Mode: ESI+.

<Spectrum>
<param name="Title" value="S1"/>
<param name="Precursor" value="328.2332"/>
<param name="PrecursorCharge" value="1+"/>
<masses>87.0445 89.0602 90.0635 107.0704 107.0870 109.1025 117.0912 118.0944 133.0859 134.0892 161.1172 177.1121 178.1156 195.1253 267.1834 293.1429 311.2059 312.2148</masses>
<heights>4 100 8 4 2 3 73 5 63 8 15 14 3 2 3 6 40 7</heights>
<assignment>"C4H7O2+" "C4H9O2+" "" "" "" "" "C6H13O2+ from *CCOCCOCC" "" "" "" "C8H17O3+ from *CCOCCOCCOCC" "" "" "" "" "" "C14H31O7+ (loss of NH3)" ""</assignment>
</Spectrum>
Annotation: [M+NH4]+ of C14H30O7, probably CCOCCOCCOCCOCCOCCOCCO. Class: Organooxygen compounds. It comes off at 2.3 min.
Chance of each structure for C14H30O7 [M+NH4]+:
72% CCOCCOCCOCCOCCOCCOCCO
28% none of these

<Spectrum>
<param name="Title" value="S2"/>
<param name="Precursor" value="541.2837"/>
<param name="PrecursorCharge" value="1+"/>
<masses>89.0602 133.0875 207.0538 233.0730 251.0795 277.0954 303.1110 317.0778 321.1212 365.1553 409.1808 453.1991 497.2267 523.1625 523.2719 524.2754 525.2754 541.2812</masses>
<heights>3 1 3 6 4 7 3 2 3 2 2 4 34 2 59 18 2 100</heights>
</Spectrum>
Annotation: Ion formula probably C22H46NaO13+. This ion alone may not settle the call. It comes off at 2.2 min.

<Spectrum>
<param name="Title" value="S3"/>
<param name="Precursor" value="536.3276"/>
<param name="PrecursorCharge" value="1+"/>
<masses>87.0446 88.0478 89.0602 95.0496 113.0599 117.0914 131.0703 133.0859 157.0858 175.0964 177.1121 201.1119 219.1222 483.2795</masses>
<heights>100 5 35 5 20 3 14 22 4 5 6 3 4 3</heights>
<assignment>"C4H7O2+" "" "C4H9O2+" "C6H7O+" "C6H9O2+" "" "C6H11O3+" "" "C8H13O3+" "C8H15O4+" "" "" "" ""</assignment>
</Spectrum>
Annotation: Likely formula C22H46O13 ([M+NH4]+, ion C22H50NO13+). Class: Organooxygen compounds. It comes off at 2.2 min.

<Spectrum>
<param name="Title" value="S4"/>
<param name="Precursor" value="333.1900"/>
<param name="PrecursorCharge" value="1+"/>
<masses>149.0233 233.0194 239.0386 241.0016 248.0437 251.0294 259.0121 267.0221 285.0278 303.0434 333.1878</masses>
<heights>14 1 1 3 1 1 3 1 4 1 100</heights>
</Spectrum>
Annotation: Ion formula probably C14H30NaO7+. This ion alone may not settle the call. It comes off at 2.2 min.

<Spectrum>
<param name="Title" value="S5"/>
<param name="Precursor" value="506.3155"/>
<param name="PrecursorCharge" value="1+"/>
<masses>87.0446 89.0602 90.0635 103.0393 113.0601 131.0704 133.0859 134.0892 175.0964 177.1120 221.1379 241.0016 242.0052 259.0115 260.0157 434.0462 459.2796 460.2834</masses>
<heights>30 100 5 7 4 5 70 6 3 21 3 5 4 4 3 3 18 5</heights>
<assignment>"C4H7O2+" "C4H9O2+" "" "C4H7O3+" "" "C6H11O3+" "" "" "" "" "" "" "" "" "" "" "C20H43O11+ (loss of CH5NO)" ""</assignment>
</Spectrum>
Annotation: Likely formula C21H44O12 ([M+NH4]+, ion C21H48NO12+). It comes off at 2.2 min.
Chance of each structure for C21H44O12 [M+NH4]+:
9% OCCOCCOCCOCCOCCOCOCCOCCOCCOCCOCCO (in silico)
8% OCCOCCOCC(COCCOCCO)(COCCOCCO)COCCOCCO
4% OCCOCCOCCOCCOCCOCC(O)COCCOCCOCCOCCO (in silico)
79% none of these

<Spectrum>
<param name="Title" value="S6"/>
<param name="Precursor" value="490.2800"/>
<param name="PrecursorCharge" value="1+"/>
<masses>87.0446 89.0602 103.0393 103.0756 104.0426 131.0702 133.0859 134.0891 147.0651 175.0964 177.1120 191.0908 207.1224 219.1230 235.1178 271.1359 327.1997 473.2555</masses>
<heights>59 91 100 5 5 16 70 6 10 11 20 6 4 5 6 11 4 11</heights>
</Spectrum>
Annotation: Mass differences fit NH3 to 473.2555. Ranked ion formulas (unconfirmed): C27H40NO7+ (score 0.68, explains 87%); C24H44NO7S+ (score 0.11, explains 92%). Top candidate: [M+NH4]+ of C27H36O7. Under C27H40NO7+: assigned ions: 473.2555 C27H37O7+, 235.1178 C10H19O6+, 219.1230 C10H19O5+, 207.1224 C9H19O5+, 191.0908 C8H15O5+, 175.0964 C8H15O4+, 147.0651 C6H11O4+, 131.0702 C6H11O3+, 103.0756 C5H11O2+, 103.0393 C4H7O3+, 87.0446 C4H7O2+. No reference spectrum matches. It comes off at 2.3 min.

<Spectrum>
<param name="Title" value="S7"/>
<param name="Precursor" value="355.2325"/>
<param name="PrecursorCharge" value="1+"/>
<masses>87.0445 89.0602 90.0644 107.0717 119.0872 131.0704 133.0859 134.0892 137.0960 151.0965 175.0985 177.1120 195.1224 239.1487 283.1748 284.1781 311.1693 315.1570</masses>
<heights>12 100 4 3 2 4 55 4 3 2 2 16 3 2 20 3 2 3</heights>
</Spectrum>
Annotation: Ranked ion formulas (unconfirmed): C16H35O8+ (score 0.61, explains 75%). Top candidate: [M+H]+ of C16H34O8. Under C16H35O8+: fragments: 283.1748 C12H27O7+, 89.0602 C4H9O2+, 87.0445 C4H7O2+. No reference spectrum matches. It comes off at 2.3 min.

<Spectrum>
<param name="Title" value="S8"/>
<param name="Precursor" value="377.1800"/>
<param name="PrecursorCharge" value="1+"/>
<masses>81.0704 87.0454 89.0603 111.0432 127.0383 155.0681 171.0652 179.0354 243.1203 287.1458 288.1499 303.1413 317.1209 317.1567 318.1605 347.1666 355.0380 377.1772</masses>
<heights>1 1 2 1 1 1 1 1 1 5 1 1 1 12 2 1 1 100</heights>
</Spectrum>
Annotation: Low-mass fragments fit 89.0603 C4H9O2+, 81.0704 C6H9+. Formula: undetermined. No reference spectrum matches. It comes off at 2.3 min.

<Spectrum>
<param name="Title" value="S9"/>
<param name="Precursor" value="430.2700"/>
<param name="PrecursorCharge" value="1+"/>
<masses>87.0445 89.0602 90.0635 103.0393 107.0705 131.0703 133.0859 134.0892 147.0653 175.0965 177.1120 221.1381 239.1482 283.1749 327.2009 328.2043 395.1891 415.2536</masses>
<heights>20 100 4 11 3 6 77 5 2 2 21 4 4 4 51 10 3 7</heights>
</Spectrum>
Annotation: Low-mass fragments fit 103.0393 C4H7O3+, 89.0602 C4H9O2+, 87.0445 C4H7O2+. Formula: undetermined. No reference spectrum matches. It comes off at 2.3 min.

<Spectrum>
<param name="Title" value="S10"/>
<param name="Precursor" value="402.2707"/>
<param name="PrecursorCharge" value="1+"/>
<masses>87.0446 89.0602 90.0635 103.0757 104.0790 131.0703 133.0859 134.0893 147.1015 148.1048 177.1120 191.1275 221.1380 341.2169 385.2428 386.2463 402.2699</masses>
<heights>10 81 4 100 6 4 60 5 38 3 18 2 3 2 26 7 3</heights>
<assignment>"C4H7O2+" "C4H9O2+" "" "C5H11O2+ from *CCOCCOC" "" "C6H11O3+" "" "" "C7H15O3+ from *CCOCCOCCOC" "" "" "" "" "" "C17H37O9+ (loss of NH3)" "" "C17H40NO9+ precursor"</assignment>
</Spectrum>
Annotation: [M+NH4]+ of C17H36O9, probably COCCOCCOCCOCCOCCOCCOCCOCCO. Class: Organooxygen compounds. It comes off at 2.3 min.
Chance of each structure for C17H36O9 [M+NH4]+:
77% COCCOCCOCCOCCOCCOCCOCCOCCO
23% none of these

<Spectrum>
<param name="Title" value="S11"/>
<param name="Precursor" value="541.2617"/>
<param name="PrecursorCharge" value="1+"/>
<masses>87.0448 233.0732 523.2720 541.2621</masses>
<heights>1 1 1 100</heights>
<assignment>"C4H7O2+" "C15H14K+" "" "C22H46KO12+ precursor"</assignment>
</Spectrum>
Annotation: Ion formula C22H46KO12+; adduct and structure open. Class: Organooxygen compounds. This ion alone may not settle the call. It comes off at 2.3 min.

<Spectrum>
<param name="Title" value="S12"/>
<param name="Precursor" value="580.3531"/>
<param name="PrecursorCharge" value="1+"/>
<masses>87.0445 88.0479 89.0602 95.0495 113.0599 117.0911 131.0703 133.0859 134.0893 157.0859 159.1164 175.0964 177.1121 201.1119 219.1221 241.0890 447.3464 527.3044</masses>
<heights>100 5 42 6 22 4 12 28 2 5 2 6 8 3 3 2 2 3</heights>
<assignment>"C4H7O2+" "" "C4H9O2+" "C6H7O+" "C6H9O2+" "C6H13O2+" "C6H11O3+" "" "" "C8H13O3+" "" "C8H15O4+" "" "" "" "" "" ""</assignment>
</Spectrum>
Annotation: Ion formula probably C24H54NO14+. Class: Organooxygen compounds. It comes off at 2.3 min.
Chance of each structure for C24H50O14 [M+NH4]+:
20% OCCOCCOCCOCCOCCOCCOCCOCCOCCOCCOCCOCCOO
4% OCCOCCOCCOCCOCCOCCOOCCOCCOCCOCCOCCOCCO
76% none of these

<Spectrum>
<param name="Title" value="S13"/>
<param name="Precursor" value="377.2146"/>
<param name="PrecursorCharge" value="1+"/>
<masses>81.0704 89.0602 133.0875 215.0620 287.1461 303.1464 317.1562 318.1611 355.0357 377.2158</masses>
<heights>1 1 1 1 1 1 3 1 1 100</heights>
<assignment>"C6H9+" "C4H9O2+" "" "" "C12H24NaO6+ (loss of C4H10O2)" "" "C13H26NaO7+ (loss of C3H8O)" "" "" "C16H34NaO8+ precursor"</assignment>
</Spectrum>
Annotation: Likely formula C16H34O8 ([M+Na]+, ion C16H34NaO8+). Class: Organooxygen compounds. This ion alone may not settle the call. It comes off at 2.3 min.

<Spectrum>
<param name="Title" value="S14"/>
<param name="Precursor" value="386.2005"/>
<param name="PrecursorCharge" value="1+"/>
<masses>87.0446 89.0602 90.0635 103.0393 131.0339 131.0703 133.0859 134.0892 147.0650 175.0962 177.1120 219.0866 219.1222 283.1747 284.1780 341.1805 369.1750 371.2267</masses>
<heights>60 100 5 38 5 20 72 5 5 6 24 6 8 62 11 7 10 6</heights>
<assignment>"C4H7O2+" "C4H9O2+" "" "C4H7O3+" "C5H7O4+" "C6H11O3+" "" "" "C6H11O4+" "C8H15O4+" "" "" "C10H19O5+" "C12H27O7+" "" "C14H29O9+ (loss of CH3NO)" "C15H29O10+ (loss of NH3)" ""</assignment>
</Spectrum>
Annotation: Likely formula C15H28O10 ([M+NH4]+, ion C15H32NO10+). This scan alone may not settle the call. It comes off at 2.2 min.

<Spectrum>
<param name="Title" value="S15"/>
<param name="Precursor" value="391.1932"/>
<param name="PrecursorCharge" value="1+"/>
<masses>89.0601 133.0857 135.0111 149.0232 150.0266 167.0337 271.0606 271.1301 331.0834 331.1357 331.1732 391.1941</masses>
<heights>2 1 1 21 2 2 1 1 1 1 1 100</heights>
<assignment>"" "" "" "C8H5O3+" "" "C8H7O4+" "" "" "" "" "" "C25H27O4+ precursor"</assignment>
</Spectrum>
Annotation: Ion formula probably C25H27O4+. This scan alone may not settle the call. It comes off at 2.3 min.

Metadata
Organism: Homo sapiens
Acquired on: Q Exactive
Preparation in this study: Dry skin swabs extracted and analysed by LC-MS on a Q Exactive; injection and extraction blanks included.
Clinical group: pre rupture
Material: skin swab, left hip (dry swab)
Time: 2 days since placement
Dataset: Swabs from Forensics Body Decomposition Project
